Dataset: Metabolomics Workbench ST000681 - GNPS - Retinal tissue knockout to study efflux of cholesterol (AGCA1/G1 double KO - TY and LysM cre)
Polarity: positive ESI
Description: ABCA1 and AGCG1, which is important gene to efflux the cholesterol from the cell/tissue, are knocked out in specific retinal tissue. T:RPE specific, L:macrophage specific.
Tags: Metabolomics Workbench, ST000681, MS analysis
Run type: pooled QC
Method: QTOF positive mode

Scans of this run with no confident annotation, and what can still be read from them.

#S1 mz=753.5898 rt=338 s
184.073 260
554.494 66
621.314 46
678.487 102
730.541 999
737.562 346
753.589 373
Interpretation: Assigned ions: 737.562 C42H78N2O6P+, 554.494 C37H64NO2+, 184.073 C5H15NO4P+. Ion formula probably C43H82N2O6P+. Some main peaks are unassigned, so the spectrum may be mixed.

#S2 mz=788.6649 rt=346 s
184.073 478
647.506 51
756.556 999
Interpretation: Ion formula probably C44H91N3O6P+. Some main peaks are unassigned, so the spectrum may be mixed.

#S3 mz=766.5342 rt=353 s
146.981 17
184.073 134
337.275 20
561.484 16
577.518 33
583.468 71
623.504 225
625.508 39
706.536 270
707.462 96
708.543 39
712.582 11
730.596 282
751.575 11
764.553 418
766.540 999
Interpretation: Fragments: 707.462 C38H69NaO8P+, 146.981 C2H5NaO4P+. Ion formula C41H78NNaO8P+; adduct and structure open. Estimated probability 0.90.
